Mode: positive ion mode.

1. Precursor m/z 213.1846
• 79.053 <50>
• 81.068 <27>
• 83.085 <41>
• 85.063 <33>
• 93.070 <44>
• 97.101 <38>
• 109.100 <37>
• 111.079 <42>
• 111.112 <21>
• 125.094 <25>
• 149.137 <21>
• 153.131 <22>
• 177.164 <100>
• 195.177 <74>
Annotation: The ion is C13H25O2+. Retention 355 s.

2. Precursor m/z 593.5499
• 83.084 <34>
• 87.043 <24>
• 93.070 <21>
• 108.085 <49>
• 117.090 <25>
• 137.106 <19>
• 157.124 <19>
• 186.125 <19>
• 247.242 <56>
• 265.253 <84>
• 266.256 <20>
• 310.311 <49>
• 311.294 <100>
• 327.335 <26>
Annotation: The ion is C38H73O4+. This scan alone may not settle the call. Retention 559 s.

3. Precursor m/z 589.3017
• 183.092 <6>
• 213.099 <5>
• 213.138 <6> C14H17N2+
• 214.144 <5>
• 227.117 <10> C14H15N2O+
• 228.124 <4>
• 242.139 <7>
• 273.160 <13>
• 288.146 <7>
• 299.134 <5> C12H19N4O5+
• 300.140 <5>
• 301.154 <100> C17H21N2O3+
• 302.156 <22>
• 589.299 <4> precursor
Annotation: Ion formula probably C33H41N4O6+. Retention 477 s.

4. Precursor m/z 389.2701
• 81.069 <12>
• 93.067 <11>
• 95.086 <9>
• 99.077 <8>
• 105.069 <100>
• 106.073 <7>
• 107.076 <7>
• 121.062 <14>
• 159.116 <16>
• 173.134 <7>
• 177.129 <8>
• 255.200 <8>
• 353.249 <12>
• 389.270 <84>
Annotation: Fragments with one fitting formula: 159.116 C12H15+, 105.069 C8H9+. Retention 248 s.

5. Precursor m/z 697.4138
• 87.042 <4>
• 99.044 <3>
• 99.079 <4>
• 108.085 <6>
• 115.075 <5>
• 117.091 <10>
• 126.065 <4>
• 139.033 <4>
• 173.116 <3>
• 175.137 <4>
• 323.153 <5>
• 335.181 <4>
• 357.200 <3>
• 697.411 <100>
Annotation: Fragments with one fitting formula: 173.116 C9H17O3+, 126.065 C5H8N3O+, 117.091 C6H13O2+, 115.075 C6H11O2+, 99.044 C5H7O2+. Retention 581 s.

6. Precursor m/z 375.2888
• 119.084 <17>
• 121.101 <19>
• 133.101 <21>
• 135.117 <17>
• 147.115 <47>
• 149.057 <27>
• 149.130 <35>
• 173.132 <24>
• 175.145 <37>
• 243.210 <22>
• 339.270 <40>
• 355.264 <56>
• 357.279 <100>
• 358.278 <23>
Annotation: The ion is C24H39O3+. Retention 242 s.

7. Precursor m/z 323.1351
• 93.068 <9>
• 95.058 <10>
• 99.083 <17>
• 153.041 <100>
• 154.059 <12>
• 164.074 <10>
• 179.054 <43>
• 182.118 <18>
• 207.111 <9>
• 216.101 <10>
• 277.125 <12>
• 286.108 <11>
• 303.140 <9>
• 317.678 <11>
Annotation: No confident match or formula. Retention 184 s.

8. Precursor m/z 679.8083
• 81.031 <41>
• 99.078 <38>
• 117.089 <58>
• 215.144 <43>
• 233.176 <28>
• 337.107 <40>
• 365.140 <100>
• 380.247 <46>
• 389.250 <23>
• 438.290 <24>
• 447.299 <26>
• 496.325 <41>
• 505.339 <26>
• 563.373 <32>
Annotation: No confident match or formula. Retention 506 s.

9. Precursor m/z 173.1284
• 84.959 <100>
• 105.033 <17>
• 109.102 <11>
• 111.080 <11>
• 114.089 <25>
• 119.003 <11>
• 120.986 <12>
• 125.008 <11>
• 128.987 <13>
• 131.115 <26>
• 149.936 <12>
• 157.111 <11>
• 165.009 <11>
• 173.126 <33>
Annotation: The ion is C8H17N2O2+. This scan alone may not settle the call. Much of the strong signal is not assigned to this ion. Retention 105 s.

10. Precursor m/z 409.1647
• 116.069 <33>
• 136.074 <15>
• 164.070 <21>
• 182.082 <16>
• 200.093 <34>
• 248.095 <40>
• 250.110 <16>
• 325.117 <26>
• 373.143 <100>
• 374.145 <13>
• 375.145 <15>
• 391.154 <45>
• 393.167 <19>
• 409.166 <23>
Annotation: Losses from the precursor: H2O to 391.154. Retention 153 s.

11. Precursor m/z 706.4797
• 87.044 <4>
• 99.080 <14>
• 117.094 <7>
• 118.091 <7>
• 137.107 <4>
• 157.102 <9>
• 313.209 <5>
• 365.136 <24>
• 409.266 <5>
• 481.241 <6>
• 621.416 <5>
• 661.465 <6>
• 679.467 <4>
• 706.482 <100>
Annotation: Losses from the precursor: HCN to 679.467. Fragments with one fitting formula: 99.080 C6H11O+, 87.044 C4H7O2+. Retention 539 s.

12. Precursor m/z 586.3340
• 86.060 <12> C4H8NO+
• 122.061 <34>
• 140.070 <23> C7H10NO2+
• 158.080 <35> C7H12NO3+
• 176.095 <21>
• 313.276 <100> C22H35N+•
• 314.281 <25>
• 365.142 <12>
• 436.281 <15> C21H43NO6P+
• 514.290 <19> C26H45NO7P+ loss of H8O4
• 515.299 <16> C26H46NO7P+•
• 532.300 <90> C26H47NO8P+ loss of 3 H2O
• 533.304 <33>
• 586.338 <15> precursor
Annotation: C26H53NO11P+; most likely C26H52NO11P as [M+H]+. No structure assigned. Retention 302 s.

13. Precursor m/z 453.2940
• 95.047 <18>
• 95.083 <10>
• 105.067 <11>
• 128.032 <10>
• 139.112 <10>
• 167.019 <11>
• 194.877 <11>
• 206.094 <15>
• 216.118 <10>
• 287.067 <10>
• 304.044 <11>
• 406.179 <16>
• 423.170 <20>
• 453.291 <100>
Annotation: The ion is C22H42N2NaO6+. This ion alone may not settle the call. Retention 312 s.

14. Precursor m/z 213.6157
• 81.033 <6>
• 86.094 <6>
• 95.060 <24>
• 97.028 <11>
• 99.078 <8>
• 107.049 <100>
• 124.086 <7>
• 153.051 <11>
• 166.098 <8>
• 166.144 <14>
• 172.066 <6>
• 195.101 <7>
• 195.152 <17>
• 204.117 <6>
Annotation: No confident match or formula. Retention 159 s.

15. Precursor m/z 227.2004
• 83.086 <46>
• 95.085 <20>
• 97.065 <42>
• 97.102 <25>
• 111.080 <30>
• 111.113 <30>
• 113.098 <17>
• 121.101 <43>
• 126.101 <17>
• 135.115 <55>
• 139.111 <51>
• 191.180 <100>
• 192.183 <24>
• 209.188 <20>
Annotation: C14H27O2+; most likely C14H26O2 as [M+H]+. No structure assigned. Retention 355 s.

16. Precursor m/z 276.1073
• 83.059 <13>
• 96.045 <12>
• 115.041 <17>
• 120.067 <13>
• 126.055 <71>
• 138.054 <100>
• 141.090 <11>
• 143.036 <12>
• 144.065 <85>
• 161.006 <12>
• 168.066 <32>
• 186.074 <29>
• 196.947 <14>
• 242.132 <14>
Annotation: Losses from the precursor: C5H8O4 to 144.065, C6H12O6 to 96.045. Fragments with one fitting formula: 144.065 C6H10NO3+. Retention 90 s.

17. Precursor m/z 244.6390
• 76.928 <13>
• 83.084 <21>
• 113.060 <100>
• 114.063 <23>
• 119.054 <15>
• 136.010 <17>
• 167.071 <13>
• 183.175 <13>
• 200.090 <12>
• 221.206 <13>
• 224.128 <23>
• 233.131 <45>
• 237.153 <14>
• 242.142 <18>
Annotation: Not annotated. Retention 236 s.

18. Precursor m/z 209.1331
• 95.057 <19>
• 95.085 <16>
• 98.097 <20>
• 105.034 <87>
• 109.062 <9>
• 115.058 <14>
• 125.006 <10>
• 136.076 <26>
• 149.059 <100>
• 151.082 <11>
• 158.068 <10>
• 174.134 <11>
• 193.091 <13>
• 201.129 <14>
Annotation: Unknown. Retention 159 s.

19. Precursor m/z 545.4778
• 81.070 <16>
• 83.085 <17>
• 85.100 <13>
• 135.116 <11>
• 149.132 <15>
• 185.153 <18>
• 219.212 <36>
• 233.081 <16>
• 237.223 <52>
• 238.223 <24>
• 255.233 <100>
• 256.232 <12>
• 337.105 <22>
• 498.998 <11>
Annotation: The ion is C32H65O6+. This scan alone may not settle the call. Retention 310 s.

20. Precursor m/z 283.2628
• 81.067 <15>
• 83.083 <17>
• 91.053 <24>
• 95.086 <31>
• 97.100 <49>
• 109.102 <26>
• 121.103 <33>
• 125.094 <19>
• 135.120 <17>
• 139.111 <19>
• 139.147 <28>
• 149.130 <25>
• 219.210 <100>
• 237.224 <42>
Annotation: C18H35O2+; most likely C18H34O2 as [M+H]+. No structure assigned. Retention 393 s.

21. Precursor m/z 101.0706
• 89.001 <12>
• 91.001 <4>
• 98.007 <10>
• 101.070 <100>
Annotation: Ion formula probably C4H9N2O+. This scan alone may not settle the call. Retention 602 s.

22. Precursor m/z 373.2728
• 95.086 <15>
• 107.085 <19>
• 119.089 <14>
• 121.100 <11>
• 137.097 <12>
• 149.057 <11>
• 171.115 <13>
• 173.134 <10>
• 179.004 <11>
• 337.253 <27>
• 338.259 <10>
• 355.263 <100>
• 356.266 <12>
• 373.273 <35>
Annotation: Ion formula probably C24H37O3+. Retention 257 s.

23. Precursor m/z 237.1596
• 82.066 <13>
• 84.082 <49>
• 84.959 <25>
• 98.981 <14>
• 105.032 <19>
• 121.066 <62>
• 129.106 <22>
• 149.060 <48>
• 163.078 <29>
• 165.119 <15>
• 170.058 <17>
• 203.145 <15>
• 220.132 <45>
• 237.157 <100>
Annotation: Ion formula probably C13H21N2O2+. Retention 154 s.

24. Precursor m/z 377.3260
• 85.100 <24> C6H13+
• 89.059 <100>
• 99.115 <15>
• 107.068 <13>
• 111.118 <9>
• 113.132 <13> C8H17+
• 127.147 <12> C9H19+
• 133.086 <67>
• 134.086 <6>
• 149.061 <13>
• 151.098 <7>
• 177.111 <23>
• 195.123 <77>
• 377.326 <17> precursor
Annotation: Ion formula probably C21H45O5+. This ion alone may not settle the call. Retention 368 s.

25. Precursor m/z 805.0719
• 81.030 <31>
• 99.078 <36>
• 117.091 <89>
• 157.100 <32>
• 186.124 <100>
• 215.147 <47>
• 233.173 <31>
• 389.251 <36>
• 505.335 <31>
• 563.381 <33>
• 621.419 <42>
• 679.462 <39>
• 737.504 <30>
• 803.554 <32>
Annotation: Fragments with one fitting formula: 157.100 C12H13+, 117.091 C6H13O2+. Retention 519 s.

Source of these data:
Organism or sample type: Homo sapiens
Instrument: maXis
Preparation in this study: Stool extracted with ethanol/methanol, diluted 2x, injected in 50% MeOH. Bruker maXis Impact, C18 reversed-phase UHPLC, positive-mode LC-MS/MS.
Sample: treatment: antibiotic use within <1 month; material: stool; clinical group: vaginal birth; extract: 90% EtOH
Title: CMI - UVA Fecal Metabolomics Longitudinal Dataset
